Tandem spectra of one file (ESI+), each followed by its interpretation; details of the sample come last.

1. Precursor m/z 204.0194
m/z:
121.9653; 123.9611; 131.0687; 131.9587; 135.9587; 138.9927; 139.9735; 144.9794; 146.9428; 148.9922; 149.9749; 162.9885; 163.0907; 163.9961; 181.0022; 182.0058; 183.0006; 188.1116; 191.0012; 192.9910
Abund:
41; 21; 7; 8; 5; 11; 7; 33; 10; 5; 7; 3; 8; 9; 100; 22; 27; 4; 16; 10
Reads as iron adduct ion (FeC5H12N2O3+). Eluted at 877 s.

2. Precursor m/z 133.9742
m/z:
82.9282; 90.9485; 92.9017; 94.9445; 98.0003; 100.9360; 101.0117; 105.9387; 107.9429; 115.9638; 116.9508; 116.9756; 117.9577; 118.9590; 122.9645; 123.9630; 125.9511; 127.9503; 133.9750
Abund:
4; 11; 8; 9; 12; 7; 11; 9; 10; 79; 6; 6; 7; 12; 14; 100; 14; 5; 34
Reads as inorganic or metal-containing ion. This scan alone may not settle the call. Eluted at 881 s.

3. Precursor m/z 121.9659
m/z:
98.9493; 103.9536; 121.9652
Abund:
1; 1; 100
Reads as inorganic or metal-containing ion. This scan alone may not settle the call. Eluted at 840 s.

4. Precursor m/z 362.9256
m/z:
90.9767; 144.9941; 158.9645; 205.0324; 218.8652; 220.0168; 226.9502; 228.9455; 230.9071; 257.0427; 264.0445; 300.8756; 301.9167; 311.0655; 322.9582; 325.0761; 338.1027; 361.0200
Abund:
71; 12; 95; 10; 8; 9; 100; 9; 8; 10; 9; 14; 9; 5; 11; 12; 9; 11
Reads as inorganic or metal-containing ion. Eluted at 877 s.

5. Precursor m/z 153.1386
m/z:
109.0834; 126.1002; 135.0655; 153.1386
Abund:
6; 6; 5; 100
Best ion formula, uncertain: C9H17N2+. Eluted at 877 s.

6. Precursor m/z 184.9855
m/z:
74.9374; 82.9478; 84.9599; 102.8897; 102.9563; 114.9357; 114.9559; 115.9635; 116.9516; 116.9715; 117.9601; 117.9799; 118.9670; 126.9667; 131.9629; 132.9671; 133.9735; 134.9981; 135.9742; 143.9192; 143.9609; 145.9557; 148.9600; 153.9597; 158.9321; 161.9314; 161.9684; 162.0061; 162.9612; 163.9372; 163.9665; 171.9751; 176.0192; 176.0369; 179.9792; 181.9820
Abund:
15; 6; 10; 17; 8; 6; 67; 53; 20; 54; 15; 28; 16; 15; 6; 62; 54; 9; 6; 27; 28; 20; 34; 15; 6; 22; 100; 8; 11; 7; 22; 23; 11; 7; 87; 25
Reads as inorganic or metal-containing ion. Eluted at 881 s.

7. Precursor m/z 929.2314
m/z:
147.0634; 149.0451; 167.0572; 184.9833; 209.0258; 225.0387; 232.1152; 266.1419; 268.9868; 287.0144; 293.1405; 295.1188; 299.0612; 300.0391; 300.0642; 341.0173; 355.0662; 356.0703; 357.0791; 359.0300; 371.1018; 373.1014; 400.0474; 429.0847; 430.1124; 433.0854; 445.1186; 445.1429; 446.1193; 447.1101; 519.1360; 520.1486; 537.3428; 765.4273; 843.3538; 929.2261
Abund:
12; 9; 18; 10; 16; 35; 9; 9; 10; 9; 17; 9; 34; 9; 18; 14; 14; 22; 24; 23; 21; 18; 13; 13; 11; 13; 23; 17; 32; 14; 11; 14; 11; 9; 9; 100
Reads as siloxane background ion. This scan alone may not settle the call. Eluted at 847 s.

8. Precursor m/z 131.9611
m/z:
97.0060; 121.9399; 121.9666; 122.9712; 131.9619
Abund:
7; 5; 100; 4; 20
Reads as inorganic or metal-containing ion. This scan alone may not settle the call. Eluted at 835 s.

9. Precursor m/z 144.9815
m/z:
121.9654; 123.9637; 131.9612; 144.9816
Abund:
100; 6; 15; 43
Reads as inorganic or metal-containing ion. Eluted at 875 s.

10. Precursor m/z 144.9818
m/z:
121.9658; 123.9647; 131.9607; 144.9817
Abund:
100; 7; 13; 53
Reads as inorganic or metal-containing ion. Eluted at 845 s.

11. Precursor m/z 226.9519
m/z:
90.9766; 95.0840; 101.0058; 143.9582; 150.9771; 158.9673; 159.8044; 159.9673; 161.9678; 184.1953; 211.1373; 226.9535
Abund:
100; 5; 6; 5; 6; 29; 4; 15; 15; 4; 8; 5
Reads as inorganic or metal-containing ion. Eluted at 873 s.

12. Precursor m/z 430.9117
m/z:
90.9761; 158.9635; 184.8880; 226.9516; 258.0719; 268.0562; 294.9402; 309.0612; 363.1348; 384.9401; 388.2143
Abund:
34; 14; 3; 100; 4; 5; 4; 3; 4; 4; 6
Reads as inorganic or metal-containing ion. Eluted at 876 s.

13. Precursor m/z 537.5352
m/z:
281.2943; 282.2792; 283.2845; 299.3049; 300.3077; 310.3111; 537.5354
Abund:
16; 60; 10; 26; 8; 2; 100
[M+H]+ of C34H68N2O2; a weak lead is N-[2-(hexadecanoylamino)ethyl]hexadecanamide, CCCCCCCCCCCCCCCC(=O)NCCNC(=O)CCCCCCCCCCCCCCC or something close to it. Likely class: Fatty Acyls. Eluted at 856 s.
Chance of each structure for C34H68N2O2 [M+H]+: N-[2-(hexadecanoylamino)ethyl]hexadecanamide, CCCCCCCCCCCCCCCC(=O)NCCNC(=O)CCCCCCCCCCCCCCC 68%; none of these 32%
Peak formulas, by exact mass: m/z 281.2943 C18H37N2+; m/z 282.2792 C18H36NO+; m/z 299.3049 C18H39N2O+; m/z 537.5354 C34H69N2O2+ (precursor)

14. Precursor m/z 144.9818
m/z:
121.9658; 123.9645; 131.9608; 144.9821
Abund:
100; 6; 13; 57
Reads as inorganic or metal-containing ion. Eluted at 813 s.

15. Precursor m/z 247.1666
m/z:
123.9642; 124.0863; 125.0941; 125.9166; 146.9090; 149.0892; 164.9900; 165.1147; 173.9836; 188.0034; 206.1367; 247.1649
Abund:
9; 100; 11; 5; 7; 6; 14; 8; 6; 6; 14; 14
The ion is C12H19N6+. This scan alone may not settle the call. Eluted at 875 s.
Peak formulas, by exact mass: m/z 124.0863 C6H10N3+; m/z 247.1649 C12H19N6+ (precursor)

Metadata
Organism: Citrus medica
Instrument: maXis 4G
Study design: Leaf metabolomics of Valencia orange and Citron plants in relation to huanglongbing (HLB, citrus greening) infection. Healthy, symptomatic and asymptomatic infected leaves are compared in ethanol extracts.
Sample: material: leaf; extract: ethanol; strain: Citron
Project: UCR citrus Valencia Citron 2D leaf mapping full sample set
